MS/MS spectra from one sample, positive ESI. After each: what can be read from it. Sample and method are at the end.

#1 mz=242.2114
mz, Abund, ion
69.070, 79, C5H9+
71.050, 103, C4H7O+
81.070, 123, C6H9+
83.086, 116, C6H11+
95.086, 164, C7H11+
109.101, 119, C8H13+
175.148, 123, C13H19+
210.185, 184, C13H24NO+
225.184, 87, C14H25O2+
242.211, 999, C14H28NO2+ precursor
Best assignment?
[M+H]+ of C14H27NO2; a weak lead is methyl (Z)-13-aminotridec-8-enoate, COC(=O)CCCCCCC=CCCCCN or something close to it. Confidence 0.51. Eluted at 23.8 min.
Structure candidates for C14H27NO2 [M+H]+, most likely first: 0.51 methyl (Z)-13-aminotridec-8-enoate, COC(=O)CCCCCCC=CCCCCN; 0.49 something else

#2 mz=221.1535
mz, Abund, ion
57.071, 230, C4H9+
67.047, 167, 
111.081, 216, C7H11O+
137.096, 176, C9H13O+
147.117, 999, C11H15+
161.132, 317, C12H17+
171.117, 337, C13H15+
189.127, 638, C13H17O+
193.159, 246, C13H21O+
221.153, 580, C14H21O2+ precursor
Which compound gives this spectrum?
C14H21O2+; most likely C14H20O2 as [M+H]+. No structure assigned. Confidence 0.78. Eluted at 24.0 min.

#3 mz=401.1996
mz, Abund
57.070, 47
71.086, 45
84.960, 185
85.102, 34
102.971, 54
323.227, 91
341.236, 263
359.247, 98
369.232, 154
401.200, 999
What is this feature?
By mass alone: 85.102 C6H13+, 71.086 C5H11+, 57.070 C4H9+. Eluted at 24.1 min.

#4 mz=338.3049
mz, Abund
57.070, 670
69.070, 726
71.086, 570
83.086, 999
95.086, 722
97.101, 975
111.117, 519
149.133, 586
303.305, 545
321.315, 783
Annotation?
By mass alone: 149.133 C11H17+, 111.117 C8H15+, 97.101 C7H13+, 95.086 C7H11+, 83.086 C6H11+, 71.086 C5H11+, 69.070 C5H9+, 57.070 C4H9+. Eluted at 24.1 min.

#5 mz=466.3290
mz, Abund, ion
142.026, 36, 
155.010, 97, C3H8O5P+
294.315, 999, C20H40N+
295.319, 106, 
312.326, 483, C20H42NO+
313.330, 52, 
392.292, 107, C20H43NO4P+
448.318, 288, C23H47NO5P+
449.322, 37, 
466.329, 533, C23H49NO6P+ precursor
What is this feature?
Probably LPE O-18:1, C23H48NO6P, as [M+H]+. Confidence 0.81. Eluted at 24.3 min.

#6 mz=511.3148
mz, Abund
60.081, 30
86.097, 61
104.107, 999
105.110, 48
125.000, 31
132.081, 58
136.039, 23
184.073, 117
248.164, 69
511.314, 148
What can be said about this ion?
[M+H]+ of C33H39N3O2; a weak lead is Cyasorb, CCCCCCCCOc1ccc(-c2nc(-c3ccc(C)cc3C)nc(-c3ccc(C)cc3C)n2)c(O)c1 or something close to it. What was isolated is the M+1 isotope of that ion. Confidence 0.60. Eluted at 24.4 min.

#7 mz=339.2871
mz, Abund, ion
57.070, 81, C4H9+
69.071, 106, C5H9+
71.086, 104, C5H11+
81.070, 72, C6H9+
83.086, 98, C6H11+
97.101, 96, C7H13+
111.117, 62, C8H15+
321.210, 130, 
325.243, 90, 
339.287, 999, C19H40NaO3+ precursor
Identity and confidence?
Best ion formula, uncertain: C19H40NaO3+. This ion alone may not settle the call. Confidence 0.58. Eluted at 24.4 min.

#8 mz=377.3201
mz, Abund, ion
57.070, 45, C4H9+
71.086, 39, C5H11+
81.070, 49, C6H9+
83.086, 36, C6H11+
95.086, 38, C7H11+
97.101, 41, C7H13+
157.101, 175, C12H13+
197.132, 44, C15H17+
341.305, 63, 
377.320, 999, C28H41+ precursor
Best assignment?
Best ion formula, uncertain: C28H41+. Confidence 0.84. Eluted at 24.6 min.

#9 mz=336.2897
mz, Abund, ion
67.055, 619, C5H7+
81.070, 999, C6H9+
83.086, 453, C6H11+
93.070, 617, C7H9+
95.086, 883, C7H11+
107.086, 440, C8H11+
109.101, 464, C8H13+
121.101, 842, C9H13+
133.101, 425, C10H13+
319.299, 607, 
Annotation?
Tentatively the lipid FA 20:4 methyl ester (C21H34O2, [M+NH4]+). Confidence 0.52. Eluted at 24.8 min.

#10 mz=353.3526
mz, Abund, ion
69.071, 799, C5H9+
71.086, 479, C5H11+
81.070, 673, C6H9+
83.086, 599, C6H11+
95.086, 951, C7H11+
97.102, 681, C7H13+
109.102, 748, C8H13+
319.300, 958, 
336.326, 714, C22H42NO+
339.221, 999, 
Annotation?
Best ion formula, uncertain: C22H45N2O+. Confidence 0.70. Eluted at 24.8 min.

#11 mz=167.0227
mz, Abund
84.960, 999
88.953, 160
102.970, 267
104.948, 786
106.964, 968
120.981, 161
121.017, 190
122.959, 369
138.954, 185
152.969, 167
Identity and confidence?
Reads as inorganic or metal-containing ion. Confidence 0.80. Eluted at 25.4 min.

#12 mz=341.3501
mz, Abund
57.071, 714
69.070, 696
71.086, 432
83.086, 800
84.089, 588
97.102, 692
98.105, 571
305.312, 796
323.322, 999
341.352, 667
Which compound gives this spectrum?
By mass alone: 97.102 C7H13+, 83.086 C6H11+, 71.086 C5H11+, 69.070 C5H9+, 57.071 C4H9+. Eluted at 25.9 min.

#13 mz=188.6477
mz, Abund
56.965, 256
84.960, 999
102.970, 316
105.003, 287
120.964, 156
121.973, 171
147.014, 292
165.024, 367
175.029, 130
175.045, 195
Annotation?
Unknown. Eluted at 25.9 min.

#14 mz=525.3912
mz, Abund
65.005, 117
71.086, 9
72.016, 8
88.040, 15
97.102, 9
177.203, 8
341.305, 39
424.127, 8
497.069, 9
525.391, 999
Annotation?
The ion is C32H54NaO4+. This ion alone may not settle the call. Eluted at 26.2 min.

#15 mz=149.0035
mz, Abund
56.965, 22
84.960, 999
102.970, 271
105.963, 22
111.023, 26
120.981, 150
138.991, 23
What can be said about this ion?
Reads as inorganic or metal-containing ion. Confidence 0.80. Eluted at 26.2 min.

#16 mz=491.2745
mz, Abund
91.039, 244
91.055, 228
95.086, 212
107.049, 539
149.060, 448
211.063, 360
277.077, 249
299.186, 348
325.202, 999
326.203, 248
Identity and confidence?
Formula candidates: C26H39N2O7+ 0.55. Assuming C26H39N2O7+: peaks explained: 325.202 C18H29O5+, 299.186 C16H27O5+, 149.060 C9H9O2+, 107.049 C7H7O+, 95.086 C7H11+, 91.055 C7H7+, 91.039 C3H7O3+. Eluted at 26.7 min.

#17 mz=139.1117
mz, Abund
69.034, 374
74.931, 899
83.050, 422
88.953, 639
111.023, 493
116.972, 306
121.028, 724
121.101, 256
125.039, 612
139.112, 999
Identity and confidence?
Best ion formula, uncertain: C9H15O+. Some main peaks are unassigned, so the spectrum may be mixed. Eluted at 26.9 min.

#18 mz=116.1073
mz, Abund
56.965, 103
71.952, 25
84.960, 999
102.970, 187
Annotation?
The ion is C6H14NO+. Some main peaks are unassigned, so the spectrum may be mixed. Eluted at 27.0 min.

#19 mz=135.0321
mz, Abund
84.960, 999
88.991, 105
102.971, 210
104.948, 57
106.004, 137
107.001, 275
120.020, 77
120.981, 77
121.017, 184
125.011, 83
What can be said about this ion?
Probably not a sample metabolite as such: magnesium adduct ion, MgC3H11O2S+. Confidence 0.85. Eluted at 27.0 min.

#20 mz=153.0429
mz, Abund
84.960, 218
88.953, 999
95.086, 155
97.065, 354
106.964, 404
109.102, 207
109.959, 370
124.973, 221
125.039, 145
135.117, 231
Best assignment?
Unknown. Eluted at 27.0 min.

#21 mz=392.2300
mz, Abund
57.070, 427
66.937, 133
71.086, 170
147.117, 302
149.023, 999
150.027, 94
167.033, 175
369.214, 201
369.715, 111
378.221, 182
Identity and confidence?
By mass alone: 147.117 C11H15+, 71.086 C5H11+, 57.070 C4H9+. Eluted at 27.6 min.

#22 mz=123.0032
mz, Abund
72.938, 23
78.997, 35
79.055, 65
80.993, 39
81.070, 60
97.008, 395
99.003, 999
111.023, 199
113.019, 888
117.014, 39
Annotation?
Unknown. Eluted at 28.1 min.

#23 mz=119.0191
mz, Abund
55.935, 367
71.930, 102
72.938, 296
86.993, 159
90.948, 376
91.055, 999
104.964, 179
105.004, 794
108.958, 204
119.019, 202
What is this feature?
Probably not a sample metabolite as such: magnesium adduct ion, MgC2H7O4+. Confidence 0.87. Eluted at 28.2 min.

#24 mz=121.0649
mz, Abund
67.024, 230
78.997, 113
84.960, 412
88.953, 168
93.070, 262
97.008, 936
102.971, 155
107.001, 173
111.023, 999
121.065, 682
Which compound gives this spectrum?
Best ion formula, uncertain: C8H9O+. This spectrum alone may not be enough to confirm it. Some main peaks are unassigned, so the spectrum may be mixed. Eluted at 28.7 min.

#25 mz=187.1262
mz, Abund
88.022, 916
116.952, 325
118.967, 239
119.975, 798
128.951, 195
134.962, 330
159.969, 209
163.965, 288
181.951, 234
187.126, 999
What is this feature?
Reads as inorganic or metal-containing ion. Confidence 0.80. Eluted at 29.7 min.

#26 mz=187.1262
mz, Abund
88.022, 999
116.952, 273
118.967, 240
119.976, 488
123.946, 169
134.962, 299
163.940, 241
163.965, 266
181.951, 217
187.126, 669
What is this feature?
Reads as inorganic or metal-containing ion. Confidence 0.80. Eluted at 31.0 min.

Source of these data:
Source: Pavona decussata
MS platform: ThermoTM Q-ExactiveTM mass spectrometer
Preparation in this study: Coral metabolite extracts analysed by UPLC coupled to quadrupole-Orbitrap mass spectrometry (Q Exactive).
This injection: material: coral
Dataset: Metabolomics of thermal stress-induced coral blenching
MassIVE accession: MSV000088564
